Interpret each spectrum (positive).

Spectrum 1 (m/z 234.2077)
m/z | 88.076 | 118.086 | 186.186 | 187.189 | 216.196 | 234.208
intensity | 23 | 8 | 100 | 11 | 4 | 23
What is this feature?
[M+H]+ of C12H27NO3; best candidate, uncertain: N,N-bis(2-hydroxyethyl)octan-1-amine oxide, CCCCCCCC[N+]([O-])(CCO)CCO. Confidence 0.54. Elutes at 264 s.
Fragment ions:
m/z 88.076 C4H10NO+
m/z 118.086 C5H12NO2+
m/z 186.186 C11H24NO+
m/z 216.196 C12H26NO2+
m/z 234.208 C12H28NO3+ precursor
Possible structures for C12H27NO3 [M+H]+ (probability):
N,N-bis(2-hydroxyethyl)octan-1-amine oxide, CCCCCCCC[N+]([O-])(CCO)CCO (54%)
CCCCC(CC)C[N+]([O-])(CCO)CCO (in silico) (4%)
something else (42%)

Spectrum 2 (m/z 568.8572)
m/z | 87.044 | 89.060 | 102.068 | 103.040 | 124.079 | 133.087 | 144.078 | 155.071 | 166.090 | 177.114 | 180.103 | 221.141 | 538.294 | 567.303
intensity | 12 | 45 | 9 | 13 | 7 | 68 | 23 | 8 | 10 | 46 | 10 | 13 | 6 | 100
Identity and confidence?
By mass alone: 89.060 C4H9O2+, 87.044 C4H7O2+. Elutes at 276 s.

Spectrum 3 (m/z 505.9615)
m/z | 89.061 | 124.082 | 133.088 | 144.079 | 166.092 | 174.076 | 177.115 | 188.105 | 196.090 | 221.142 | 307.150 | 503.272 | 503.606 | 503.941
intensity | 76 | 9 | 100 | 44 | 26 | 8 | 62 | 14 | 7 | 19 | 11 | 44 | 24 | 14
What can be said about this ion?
By mass alone: 89.061 C4H9O2+. Elutes at 289 s.

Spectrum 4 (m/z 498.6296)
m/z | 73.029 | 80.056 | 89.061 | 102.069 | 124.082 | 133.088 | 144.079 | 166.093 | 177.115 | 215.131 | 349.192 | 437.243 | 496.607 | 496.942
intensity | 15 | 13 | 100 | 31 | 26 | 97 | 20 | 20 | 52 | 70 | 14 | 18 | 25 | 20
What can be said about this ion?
By mass alone: 89.061 C4H9O2+, 73.029 C3H5O2+. Elutes at 289 s.

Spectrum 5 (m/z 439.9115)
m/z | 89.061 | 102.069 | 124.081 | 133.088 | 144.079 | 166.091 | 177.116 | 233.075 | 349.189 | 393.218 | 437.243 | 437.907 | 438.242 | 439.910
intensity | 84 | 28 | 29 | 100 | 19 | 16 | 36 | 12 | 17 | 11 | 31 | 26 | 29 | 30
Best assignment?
By mass alone: 89.061 C4H9O2+. Elutes at 282 s.

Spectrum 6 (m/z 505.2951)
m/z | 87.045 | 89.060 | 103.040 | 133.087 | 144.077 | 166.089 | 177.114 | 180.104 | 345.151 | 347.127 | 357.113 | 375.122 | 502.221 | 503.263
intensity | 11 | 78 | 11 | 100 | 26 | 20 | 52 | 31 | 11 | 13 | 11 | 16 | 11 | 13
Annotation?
By mass alone: 89.060 C4H9O2+, 87.045 C4H7O2+. Elutes at 269 s.

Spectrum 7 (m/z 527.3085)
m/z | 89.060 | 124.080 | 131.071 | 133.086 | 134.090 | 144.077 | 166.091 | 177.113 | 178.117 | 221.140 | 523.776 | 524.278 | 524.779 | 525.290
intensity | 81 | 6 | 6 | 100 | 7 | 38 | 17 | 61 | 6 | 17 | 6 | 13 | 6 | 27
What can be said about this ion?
By mass alone: 89.060 C4H9O2+. Elutes at 270 s.

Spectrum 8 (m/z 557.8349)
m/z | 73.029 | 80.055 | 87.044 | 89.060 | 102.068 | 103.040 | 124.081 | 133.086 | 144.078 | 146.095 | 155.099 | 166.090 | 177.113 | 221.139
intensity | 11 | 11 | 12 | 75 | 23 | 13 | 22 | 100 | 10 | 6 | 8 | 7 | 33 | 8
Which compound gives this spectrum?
By mass alone: 89.060 C4H9O2+, 87.044 C4H7O2+, 73.029 C3H5O2+. Elutes at 274 s.

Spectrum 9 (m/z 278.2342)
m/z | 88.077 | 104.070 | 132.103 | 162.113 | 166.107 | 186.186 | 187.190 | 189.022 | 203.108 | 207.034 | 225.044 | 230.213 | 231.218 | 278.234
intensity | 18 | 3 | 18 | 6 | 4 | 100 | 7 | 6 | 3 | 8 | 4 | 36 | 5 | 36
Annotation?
Ion C14H32NO4+, likely [M+H]+ of C14H31NO4; structure open. Confidence 0.72. Elutes at 269 s.
Fragment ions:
m/z 88.077 C4H10NO+
m/z 132.103 C6H14NO2+
m/z 162.113 C7H16NO3+
m/z 166.107 C6H16NO4+
m/z 186.186 C11H24NO+
m/z 230.213 C13H28NO2+
m/z 278.234 C14H32NO4+ precursor
Possible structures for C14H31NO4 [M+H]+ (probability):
3-[2,3-dihydroxypropyl(octyl)amino]propane-1,2-diol, CCCCCCCCN(CC(O)CO)CC(O)CO (22%)
CCCCCCCC[N+]([O-])(CCO)CCOCCO (in silico) (14%)
something else (64%)

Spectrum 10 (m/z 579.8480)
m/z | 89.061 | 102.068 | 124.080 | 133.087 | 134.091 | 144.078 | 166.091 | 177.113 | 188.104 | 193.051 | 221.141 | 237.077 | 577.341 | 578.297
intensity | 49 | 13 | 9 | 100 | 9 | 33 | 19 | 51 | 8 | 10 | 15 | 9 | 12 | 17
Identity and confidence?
By mass alone: 89.061 C4H9O2+. Elutes at 275 s.

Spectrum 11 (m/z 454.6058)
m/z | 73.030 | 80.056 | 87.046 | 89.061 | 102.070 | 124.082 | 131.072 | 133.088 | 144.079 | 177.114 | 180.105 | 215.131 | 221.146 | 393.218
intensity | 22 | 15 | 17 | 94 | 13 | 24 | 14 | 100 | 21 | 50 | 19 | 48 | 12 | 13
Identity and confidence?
By mass alone: 89.061 C4H9O2+, 87.046 C4H7O2+, 73.030 C3H5O2+. Elutes at 285 s.

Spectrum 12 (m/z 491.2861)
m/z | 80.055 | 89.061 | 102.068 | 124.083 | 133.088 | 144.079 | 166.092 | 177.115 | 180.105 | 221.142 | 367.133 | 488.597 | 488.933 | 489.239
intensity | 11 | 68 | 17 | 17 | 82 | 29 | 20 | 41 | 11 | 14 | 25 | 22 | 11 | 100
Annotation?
By mass alone: 89.061 C4H9O2+. Elutes at 288 s.

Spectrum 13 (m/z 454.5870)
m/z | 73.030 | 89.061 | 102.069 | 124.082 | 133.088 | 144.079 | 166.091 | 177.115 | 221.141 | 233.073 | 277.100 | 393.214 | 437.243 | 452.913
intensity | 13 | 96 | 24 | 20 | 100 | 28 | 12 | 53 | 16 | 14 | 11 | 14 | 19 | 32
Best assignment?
By mass alone: 89.061 C4H9O2+, 73.030 C3H5O2+. Elutes at 283 s.

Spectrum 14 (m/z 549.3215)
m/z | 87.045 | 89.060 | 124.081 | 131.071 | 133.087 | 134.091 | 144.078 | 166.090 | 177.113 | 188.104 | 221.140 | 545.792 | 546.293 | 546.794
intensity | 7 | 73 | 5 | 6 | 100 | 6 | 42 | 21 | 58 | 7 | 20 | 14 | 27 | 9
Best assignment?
Ion C23H49O14+, likely [M+H]+ of C23H48O14; structure open. Confidence 0.82. Elutes at 272 s.
Fragment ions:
m/z 87.045 C4H7O2+
m/z 89.060 C4H9O2+
m/z 131.071 C6H11O3+
m/z 133.087 C6H13O3+
m/z 177.113 C8H17O4+
m/z 221.140 C10H21O5+
Possible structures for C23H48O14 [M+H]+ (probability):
OCCOCCOCCOCCOCCOC(CO)(CO)OCCOCCOCCOCCOCCO (18%)
something else (82%)

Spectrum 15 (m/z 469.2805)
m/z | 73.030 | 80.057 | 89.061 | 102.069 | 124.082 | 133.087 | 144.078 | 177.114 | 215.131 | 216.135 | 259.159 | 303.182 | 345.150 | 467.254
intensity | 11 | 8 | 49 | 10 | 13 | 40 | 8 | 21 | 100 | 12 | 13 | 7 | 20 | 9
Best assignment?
By mass alone: 89.061 C4H9O2+, 73.030 C3H5O2+. Elutes at 286 s.

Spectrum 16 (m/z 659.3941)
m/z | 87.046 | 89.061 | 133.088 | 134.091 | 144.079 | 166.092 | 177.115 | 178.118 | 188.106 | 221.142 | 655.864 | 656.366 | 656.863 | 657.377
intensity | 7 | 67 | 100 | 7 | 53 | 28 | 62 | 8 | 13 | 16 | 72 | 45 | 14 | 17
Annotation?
By mass alone: 89.061 C4H9O2+, 87.046 C4H7O2+. Elutes at 283 s.

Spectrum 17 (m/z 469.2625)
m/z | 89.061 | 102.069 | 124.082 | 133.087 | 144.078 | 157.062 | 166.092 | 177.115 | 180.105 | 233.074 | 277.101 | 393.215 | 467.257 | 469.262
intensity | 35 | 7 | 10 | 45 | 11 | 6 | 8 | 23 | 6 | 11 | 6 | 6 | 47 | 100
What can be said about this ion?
By mass alone: 89.061 C4H9O2+. Elutes at 285 s.

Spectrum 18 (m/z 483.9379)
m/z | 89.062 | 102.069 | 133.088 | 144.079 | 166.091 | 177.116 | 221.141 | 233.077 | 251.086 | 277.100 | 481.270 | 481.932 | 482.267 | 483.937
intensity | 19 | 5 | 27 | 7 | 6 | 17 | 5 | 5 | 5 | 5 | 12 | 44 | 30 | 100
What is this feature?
By mass alone: 89.062 C4H9O2+. Elutes at 286 s.

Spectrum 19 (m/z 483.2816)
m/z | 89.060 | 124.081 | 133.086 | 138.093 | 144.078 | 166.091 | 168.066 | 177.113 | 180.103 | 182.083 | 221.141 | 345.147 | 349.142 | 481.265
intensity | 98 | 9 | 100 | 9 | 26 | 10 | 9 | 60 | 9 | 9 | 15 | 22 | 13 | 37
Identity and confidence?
By mass alone: 89.060 C4H9O2+. Elutes at 265 s.

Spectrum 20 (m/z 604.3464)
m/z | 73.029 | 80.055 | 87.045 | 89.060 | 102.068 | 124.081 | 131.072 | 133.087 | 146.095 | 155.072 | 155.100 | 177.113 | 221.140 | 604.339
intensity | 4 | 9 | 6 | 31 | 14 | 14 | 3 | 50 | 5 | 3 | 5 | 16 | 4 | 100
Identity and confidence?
By mass alone: 89.060 C4H9O2+, 87.045 C4H7O2+, 73.029 C3H5O2+. Elutes at 278 s.

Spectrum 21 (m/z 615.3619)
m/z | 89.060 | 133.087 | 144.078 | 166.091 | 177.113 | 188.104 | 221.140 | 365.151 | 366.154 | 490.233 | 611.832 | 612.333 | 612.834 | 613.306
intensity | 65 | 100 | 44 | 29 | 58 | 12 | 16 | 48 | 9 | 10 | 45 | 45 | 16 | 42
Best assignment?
By mass alone: 89.060 C4H9O2+. Elutes at 279 s.

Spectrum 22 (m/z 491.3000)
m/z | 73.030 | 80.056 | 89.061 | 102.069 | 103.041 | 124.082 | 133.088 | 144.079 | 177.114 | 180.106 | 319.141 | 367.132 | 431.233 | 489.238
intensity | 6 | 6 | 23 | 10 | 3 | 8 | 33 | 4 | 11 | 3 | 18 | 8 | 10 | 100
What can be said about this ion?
By mass alone: 89.061 C4H9O2+, 73.030 C3H5O2+. Elutes at 289 s.

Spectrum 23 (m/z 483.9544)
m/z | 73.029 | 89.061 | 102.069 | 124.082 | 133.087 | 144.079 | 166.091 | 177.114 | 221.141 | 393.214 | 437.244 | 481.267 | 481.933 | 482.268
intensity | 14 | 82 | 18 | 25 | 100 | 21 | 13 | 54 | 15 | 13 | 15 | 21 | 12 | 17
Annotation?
By mass alone: 89.061 C4H9O2+, 73.029 C3H5O2+. Elutes at 288 s.

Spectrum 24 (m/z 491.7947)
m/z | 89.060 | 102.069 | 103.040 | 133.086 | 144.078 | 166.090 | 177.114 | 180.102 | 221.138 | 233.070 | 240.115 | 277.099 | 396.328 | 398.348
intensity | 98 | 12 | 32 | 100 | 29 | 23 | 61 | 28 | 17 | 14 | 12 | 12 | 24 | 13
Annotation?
By mass alone: 89.060 C4H9O2+. Elutes at 266 s.

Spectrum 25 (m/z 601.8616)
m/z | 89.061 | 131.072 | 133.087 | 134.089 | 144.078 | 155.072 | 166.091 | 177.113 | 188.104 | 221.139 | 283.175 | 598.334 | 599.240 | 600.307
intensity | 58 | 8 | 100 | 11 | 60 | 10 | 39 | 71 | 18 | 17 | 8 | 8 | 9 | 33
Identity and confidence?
By mass alone: 89.061 C4H9O2+. Elutes at 277 s.

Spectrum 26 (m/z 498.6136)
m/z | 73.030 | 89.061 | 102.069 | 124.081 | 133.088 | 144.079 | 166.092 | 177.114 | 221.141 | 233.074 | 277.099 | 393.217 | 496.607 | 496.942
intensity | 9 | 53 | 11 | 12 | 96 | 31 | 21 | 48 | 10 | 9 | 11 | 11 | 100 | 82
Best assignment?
By mass alone: 89.061 C4H9O2+, 73.030 C3H5O2+. Elutes at 288 s.

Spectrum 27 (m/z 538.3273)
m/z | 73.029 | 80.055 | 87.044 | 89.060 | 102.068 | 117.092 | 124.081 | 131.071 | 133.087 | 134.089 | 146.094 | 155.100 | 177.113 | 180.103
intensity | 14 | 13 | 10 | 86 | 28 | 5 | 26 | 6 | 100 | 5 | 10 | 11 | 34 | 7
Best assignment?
By mass alone: 89.060 C4H9O2+, 87.044 C4H7O2+, 73.029 C3H5O2+. Elutes at 272 s.

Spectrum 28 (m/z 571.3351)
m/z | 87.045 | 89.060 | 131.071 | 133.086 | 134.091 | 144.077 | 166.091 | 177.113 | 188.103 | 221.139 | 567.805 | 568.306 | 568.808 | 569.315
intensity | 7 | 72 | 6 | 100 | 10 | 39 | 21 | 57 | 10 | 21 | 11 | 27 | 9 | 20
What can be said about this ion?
By mass alone: 89.060 C4H9O2+, 87.045 C4H7O2+. Elutes at 275 s.

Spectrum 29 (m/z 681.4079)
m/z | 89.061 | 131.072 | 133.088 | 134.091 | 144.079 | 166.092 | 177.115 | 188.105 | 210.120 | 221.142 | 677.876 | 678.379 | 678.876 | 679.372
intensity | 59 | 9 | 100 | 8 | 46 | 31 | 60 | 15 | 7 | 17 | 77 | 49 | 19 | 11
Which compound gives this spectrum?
By mass alone: 89.061 C4H9O2+. Elutes at 284 s.

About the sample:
Source: Homo sapiens
MS platform: maXis
Study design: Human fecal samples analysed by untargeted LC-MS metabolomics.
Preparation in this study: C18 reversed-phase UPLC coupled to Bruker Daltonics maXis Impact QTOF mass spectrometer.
Material: feces
Method: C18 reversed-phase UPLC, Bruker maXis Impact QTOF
Title: ONR - Human- QTOF
Accession: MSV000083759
